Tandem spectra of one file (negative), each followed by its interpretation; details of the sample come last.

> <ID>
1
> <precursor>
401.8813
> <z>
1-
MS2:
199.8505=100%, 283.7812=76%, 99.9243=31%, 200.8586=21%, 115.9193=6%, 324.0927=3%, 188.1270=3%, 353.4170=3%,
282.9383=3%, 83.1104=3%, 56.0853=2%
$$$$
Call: Likely inorganic or metal-containing ion. (p = 0.80). Eluted at 226 s. CE 40.

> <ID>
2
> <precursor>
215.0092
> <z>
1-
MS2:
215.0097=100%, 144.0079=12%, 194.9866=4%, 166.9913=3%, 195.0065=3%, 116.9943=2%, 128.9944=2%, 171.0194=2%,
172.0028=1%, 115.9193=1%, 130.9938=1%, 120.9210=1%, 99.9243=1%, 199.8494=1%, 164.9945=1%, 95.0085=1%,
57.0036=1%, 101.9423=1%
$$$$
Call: Likely metal adduct ion. (p = 0.53). Eluted at 218 s. CE 40.

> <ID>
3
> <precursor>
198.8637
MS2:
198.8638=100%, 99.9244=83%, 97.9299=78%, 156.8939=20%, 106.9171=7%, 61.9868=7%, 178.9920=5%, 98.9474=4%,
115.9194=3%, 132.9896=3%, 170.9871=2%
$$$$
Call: Likely inorganic or metal-containing ion. (p = 0.80). Eluted at 237 s. CE 40.

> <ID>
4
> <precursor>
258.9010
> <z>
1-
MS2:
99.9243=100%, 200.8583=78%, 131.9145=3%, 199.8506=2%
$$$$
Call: Likely inorganic or metal-containing ion. (p = 0.80). Eluted at 240 s. CE 40.

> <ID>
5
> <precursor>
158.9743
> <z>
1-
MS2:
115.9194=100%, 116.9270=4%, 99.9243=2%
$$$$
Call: Likely inorganic or metal-containing ion. (p = 0.80). Eluted at 234 s. CE 40.

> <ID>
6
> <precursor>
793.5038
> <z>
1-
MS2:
279.2325=100% = C18H31O2-, 303.2323=69% = C20H31O2-, 793.5068=38% = C44H74O10P- (precursor), 115.9192=13%, 197.0987=7%, 371.8751=7%, 110.0938=7%, 304.2069=7%,
407.3258=7%
$$$$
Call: Ion formula probably C44H74O10P-. (p = 0.89). Eluted at 243 s. CE 40.

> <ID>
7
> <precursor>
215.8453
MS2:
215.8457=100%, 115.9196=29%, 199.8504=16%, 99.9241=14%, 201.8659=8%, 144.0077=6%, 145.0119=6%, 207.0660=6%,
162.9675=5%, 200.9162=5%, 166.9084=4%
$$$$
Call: Likely inorganic or metal-containing ion. (p = 0.80). Eluted at 214 s. CE 40.

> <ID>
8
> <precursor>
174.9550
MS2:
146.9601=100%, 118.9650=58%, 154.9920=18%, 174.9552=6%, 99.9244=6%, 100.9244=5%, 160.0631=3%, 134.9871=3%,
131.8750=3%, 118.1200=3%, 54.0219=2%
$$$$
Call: Likely inorganic or metal-containing ion. (p = 0.80). Eluted at 233 s. CE 40.

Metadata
Organism or sample type: Mus musculus
Instrument: Thermo Q Exactive Plus Orbitrap
Treatment: sham surgery (control)
Material: heart
Genotype: Fgf21 floxed control (wild type)
Method: negative ion mode, reversed phase C18
Time: 3 days post-surgery
Run details: sample source: Heart
Project: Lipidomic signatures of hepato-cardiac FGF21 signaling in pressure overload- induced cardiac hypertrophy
